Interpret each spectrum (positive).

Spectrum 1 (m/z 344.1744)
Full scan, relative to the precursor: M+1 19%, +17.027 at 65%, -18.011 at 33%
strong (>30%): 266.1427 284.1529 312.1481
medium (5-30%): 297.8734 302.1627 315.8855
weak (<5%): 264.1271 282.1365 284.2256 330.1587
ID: Mass differences fit CH4O to 312.1481, C2H4O2 to 284.1529. Formula: undetermined. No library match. Elutes at 713 s. Energy setting: 32.

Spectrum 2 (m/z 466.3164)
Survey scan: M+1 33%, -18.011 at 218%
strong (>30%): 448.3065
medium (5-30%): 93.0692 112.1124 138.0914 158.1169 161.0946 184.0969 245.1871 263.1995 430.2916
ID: Ion C26H44NO6+, likely [M+H]+ of C26H43NO6; structure open. Elutes at 713 s. Energy setting: 32.
Peak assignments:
  448.3065: C26H42NO5+ loss of H2O
  184.0969: C9H14NO3+
  158.1169: C8H16NO2+
  138.0914: C8H12NO+
  112.1124: C7H14N+
  93.0692: C7H9+

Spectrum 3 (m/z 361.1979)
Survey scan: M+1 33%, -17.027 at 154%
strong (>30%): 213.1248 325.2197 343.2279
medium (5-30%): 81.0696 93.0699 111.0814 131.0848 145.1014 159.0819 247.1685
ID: Ion formula probably C19H30NaO5+. A better scan would help confirm this. Elutes at 713 s. Energy setting: 32.

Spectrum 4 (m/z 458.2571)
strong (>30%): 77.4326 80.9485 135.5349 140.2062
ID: Ion formula probably C23H40NO6S+. This ion alone may not settle the call. Much of the strong signal is not assigned to this ion. Elutes at 714 s. Energy setting: 32.

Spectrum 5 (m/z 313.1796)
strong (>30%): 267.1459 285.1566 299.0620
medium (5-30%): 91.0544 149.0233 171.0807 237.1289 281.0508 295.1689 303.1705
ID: Small ions: 91.0544 C7H7+. Possible markers: 91.0544 (benzyl or tropylium). Formula: undetermined. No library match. The spectrum may be mixed. Elutes at 714 s. Energy setting: 32.

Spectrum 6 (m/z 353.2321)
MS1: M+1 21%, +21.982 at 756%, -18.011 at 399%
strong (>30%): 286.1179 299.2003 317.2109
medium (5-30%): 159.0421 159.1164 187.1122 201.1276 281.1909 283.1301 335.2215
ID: Ion C20H33O5+, likely [M+H]+ of C20H32O5; structure open. Elutes at 715 s. Energy setting: 32.
Peak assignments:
  335.2215: C20H31O4+ loss of H2O
  317.2109: C20H29O3+ loss of 2 H2O
  299.2003: C20H27O2+ loss of 3 H2O
  281.1909: C20H25O+ loss of H8O4
  187.1122: C13H15O+
  159.1164: C12H15+
Structure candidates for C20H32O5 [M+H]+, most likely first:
  15-keto Prostaglandin E1, CCCCCC(=O)C=CC1C(O)CC(=O)C1CCCCCCC(=O)O 0.15
  20-hydroxy prostaglandin A1, O=C(O)CCCCCCC1C(=O)C=CC1C=CC(O)CCCCCO 0.08
  something else 0.77

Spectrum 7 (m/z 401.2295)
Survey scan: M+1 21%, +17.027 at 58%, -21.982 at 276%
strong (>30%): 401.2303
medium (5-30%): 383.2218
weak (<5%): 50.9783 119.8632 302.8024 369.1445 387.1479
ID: Ion formula probably C22H34NaO5+. A better scan would help confirm this. Elutes at 715 s. Energy setting: 32.

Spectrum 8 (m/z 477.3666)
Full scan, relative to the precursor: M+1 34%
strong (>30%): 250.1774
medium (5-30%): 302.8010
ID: Ion C26H50N2NaO4+, likely [2M+Na]+ of C13H25NO2; structure open. Likely class: Fatty Acyls. This ion alone may not settle the call. Elutes at 715 s. Energy setting: 32.
Peak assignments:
  250.1774: C13H25NNaO2+

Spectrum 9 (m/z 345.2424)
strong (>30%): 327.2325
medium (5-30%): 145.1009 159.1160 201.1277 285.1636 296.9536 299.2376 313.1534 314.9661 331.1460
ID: Mass differences fit H2O to 327.2325. Ranked ion formulas (unconfirmed): C22H33O3+ (score 0.92, explains 50%). Assuming C22H33O3+: fragment formulas: 327.2325 C22H31O2+, 299.2376 C21H31O+, 201.1277 C14H17O+, 159.1160 C12H15+, 145.1009 C11H13+. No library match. The spectrum may be mixed. Elutes at 715 s. Energy setting: 32.

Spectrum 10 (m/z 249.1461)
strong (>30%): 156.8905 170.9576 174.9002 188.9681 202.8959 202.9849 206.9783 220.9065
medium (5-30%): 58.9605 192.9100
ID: Likely inorganic or metal-containing ion. The spectrum may be mixed. Elutes at 715 s. Energy setting: 32.

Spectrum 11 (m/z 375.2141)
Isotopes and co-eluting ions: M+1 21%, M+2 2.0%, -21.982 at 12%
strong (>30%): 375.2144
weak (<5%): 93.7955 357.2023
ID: Composition C20H32NaO5+; not identified further. A better scan would help confirm this. Elutes at 716 s. Energy setting: 32.

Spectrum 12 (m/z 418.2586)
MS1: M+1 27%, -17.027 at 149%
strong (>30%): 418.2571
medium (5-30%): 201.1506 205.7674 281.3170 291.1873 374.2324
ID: Ion formula probably C24H36NO5+. Elutes at 718 s. Energy setting: 32.

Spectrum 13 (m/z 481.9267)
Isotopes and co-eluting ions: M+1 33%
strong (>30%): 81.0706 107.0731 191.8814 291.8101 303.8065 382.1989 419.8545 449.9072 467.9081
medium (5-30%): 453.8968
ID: Likely inorganic or metal-containing ion. Elutes at 718 s. Energy setting: 32.

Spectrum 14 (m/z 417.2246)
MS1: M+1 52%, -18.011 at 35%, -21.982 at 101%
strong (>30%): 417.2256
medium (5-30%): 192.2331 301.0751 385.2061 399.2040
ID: Ion formula probably C22H34NaO6+. This ion alone may not settle the call. Elutes at 718 s. Energy setting: 32.

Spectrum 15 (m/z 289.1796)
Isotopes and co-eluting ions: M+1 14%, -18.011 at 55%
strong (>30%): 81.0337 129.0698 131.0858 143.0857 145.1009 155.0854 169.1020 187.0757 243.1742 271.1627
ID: Composition C18H25O3+; not identified further. Elutes at 719 s. Energy setting: 32.
Peak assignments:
  243.1742: C17H23O+ loss of CH2O2
  187.0757: C12H11O2+
  169.1020: C13H13+
  155.0854: C12H11+
  145.1009: C11H13+
  143.0857: C11H11+
  131.0858: C10H11+
  129.0698: C10H9+
  81.0337: C5H5O+

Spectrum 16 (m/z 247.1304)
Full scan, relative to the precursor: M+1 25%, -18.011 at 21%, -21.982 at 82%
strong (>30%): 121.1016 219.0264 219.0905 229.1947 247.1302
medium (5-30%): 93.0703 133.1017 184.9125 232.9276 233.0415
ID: Ion formula probably C11H15N6O+. The call may need more than this one scan. Elutes at 719 s. Energy setting: 32.

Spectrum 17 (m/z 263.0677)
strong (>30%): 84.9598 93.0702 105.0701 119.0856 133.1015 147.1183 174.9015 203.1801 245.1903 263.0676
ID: Ion formula probably C12H16KO4+. The spectrum may be mixed. Elutes at 720 s. Energy setting: 32.

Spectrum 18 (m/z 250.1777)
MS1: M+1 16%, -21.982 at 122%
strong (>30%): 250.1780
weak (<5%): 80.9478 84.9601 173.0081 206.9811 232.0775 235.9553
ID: Composition C13H25NNaO2+; not identified further. This ion alone may not settle the call. Elutes at 722 s. Energy setting: 32.

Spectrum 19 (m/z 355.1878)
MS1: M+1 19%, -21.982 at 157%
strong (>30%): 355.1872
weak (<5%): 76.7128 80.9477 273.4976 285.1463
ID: Composition C20H28NaO4+; not identified further. Possibly formed in the source. Elutes at 723 s. Energy setting: 32.

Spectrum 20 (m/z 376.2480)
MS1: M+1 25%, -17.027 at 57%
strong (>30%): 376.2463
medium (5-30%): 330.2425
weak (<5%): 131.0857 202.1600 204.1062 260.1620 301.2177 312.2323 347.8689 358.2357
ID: [M+H]+ of C22H33NO4; best candidate, uncertain: Neotuberostemonine, CCC1C2CCCCN3C(C4CC(C)C(=O)O4)CC(C4C(C)C(=O)OC14)C23. Elutes at 723 s. Energy setting: 32.
Peak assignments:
  376.2463: C22H34NO4+ precursor
  330.2425: C21H32NO2+ loss of CH2O2
  312.2323: C21H30NO+ loss of CH2O2 + H2O
  202.1600: C14H20N+
  131.0857: C10H11+
Structure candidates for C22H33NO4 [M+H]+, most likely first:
  Neotuberostemonine, CCC1C2CCCCN3C(C4CC(C)C(=O)O4)CC(C4C(C)C(=O)OC14)C23 0.52
  something else 0.48

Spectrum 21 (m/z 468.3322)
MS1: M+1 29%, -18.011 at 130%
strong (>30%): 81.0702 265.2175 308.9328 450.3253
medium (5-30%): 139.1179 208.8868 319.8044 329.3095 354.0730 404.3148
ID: Ion formula probably C26H46NO6+. This ion alone may not settle the call. Elutes at 723 s. Energy setting: 32.

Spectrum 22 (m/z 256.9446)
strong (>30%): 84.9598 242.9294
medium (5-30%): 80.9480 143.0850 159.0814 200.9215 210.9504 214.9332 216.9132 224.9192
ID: Likely inorganic or metal-containing ion. The spectrum may be mixed. Elutes at 724 s. Energy setting: 32.

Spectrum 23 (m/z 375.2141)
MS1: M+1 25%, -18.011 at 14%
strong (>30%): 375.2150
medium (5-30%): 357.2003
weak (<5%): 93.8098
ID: Composition C20H32NaO5+; not identified further. A better scan would help confirm this. Elutes at 725 s. Energy setting: 32.

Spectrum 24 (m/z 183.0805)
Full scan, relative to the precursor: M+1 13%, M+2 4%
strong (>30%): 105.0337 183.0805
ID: [M+H]+ of C13H10O, probably Benzophenone, O=C(c1ccccc1)c1ccccc1. Likely class: Benzene and substituted derivatives. Elutes at 725 s. Energy setting: 32.
Peak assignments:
  183.0805: C13H11O+ precursor
  105.0337: C7H5O+ benzoyl
Structure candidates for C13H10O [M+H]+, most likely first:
  Benzophenone, O=C(c1ccccc1)c1ccccc1 0.82
  1-phenylhepta-3,5-diyn-1-one, CC#CC#CCC(=O)c1ccccc1 0.04
  something else 0.14

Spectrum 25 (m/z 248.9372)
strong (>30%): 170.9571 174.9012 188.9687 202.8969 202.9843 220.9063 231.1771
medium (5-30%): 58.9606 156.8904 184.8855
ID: Likely inorganic or metal-containing ion. The spectrum may be mixed. Elutes at 725 s. Energy setting: 32.

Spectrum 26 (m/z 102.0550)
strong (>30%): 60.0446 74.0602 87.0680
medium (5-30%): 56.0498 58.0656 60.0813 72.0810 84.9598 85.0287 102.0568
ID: Ion C4H8NO2+, likely [M+H]+ of C4H7NO2; structure open. The spectrum may be mixed. Elutes at 725 s. Energy setting: 32.

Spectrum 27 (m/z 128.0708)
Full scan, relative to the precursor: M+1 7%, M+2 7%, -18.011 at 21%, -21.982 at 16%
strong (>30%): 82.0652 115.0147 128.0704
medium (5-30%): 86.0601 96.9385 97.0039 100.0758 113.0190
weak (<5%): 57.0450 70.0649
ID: Composition C6H10NO2+; not identified further. Much of the strong signal is not assigned to this ion. Elutes at 725 s. Energy setting: 32.

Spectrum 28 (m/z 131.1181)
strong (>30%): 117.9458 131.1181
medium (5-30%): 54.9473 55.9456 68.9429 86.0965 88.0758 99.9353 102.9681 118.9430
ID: Likely inorganic or metal-containing ion. The spectrum may be mixed. Elutes at 725 s. Energy setting: 32.

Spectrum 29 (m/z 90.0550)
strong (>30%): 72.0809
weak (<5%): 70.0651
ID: Ion formula probably C3H8NO2+. Much of the strong signal is not assigned to this ion. The spectrum may be mixed. Elutes at 726 s. Energy setting: 32.

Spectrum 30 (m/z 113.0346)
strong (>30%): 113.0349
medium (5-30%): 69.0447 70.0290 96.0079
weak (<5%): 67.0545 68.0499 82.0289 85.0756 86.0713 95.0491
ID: [M+H]+ of C4H4N2O2; best candidate, uncertain: Uracil, O=c1cc[nH]c(=O)[nH]1. The spectrum may be mixed. Elutes at 726 s. Energy setting: 32.
Peak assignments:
  113.0349: C4H5N2O2+ precursor
  96.0079: C4H2NO2+ loss of NH3
  70.0290: C3H4NO+ loss of HNCO
  69.0447: C3H5N2+ loss of CO2
Structure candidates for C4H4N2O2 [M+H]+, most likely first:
  Uracil, O=c1cc[nH]c(=O)[nH]1 0.64
  something else 0.36

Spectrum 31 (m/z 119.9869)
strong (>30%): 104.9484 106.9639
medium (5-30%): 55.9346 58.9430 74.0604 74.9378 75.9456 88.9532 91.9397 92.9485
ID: Likely inorganic or metal-containing ion. The spectrum may be mixed. Elutes at 726 s. Energy setting: 32.

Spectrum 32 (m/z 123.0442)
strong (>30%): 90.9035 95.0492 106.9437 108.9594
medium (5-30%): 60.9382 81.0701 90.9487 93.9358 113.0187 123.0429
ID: Ion formula probably C7H7O2+. The call may need more than this one scan. Much of the strong signal is not assigned to this ion. The spectrum may be mixed. Elutes at 726 s. Energy setting: 32.

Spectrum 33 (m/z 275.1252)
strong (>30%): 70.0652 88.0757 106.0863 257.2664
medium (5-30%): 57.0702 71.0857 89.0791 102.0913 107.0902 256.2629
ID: Small ions: 106.0863 C4H12NO2+, 102.0913 C5H12NO+, 88.0757 C4H10NO+, 71.0857 C5H11+, 70.0652 C4H8N+, 57.0702 C4H9+. Possible markers: 70.0652 (proline immonium). Formula: undetermined. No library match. The spectrum may be mixed. Elutes at 727 s. Energy setting: 32.

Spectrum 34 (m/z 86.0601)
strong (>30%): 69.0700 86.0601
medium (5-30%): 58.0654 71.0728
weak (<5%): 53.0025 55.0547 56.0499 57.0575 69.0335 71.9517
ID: Composition C4H8NO+; not identified further. Possibly formed in the source. The spectrum may be mixed. Elutes at 727 s. Energy setting: 32.

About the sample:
Organism or sample type: Homo sapiens
Acquired on: Thermo Q Exactive HF-X Orbitrap
Material: seminal plasma
Birth outcome: Not-live birth
Clinical group: normal semen quality
Run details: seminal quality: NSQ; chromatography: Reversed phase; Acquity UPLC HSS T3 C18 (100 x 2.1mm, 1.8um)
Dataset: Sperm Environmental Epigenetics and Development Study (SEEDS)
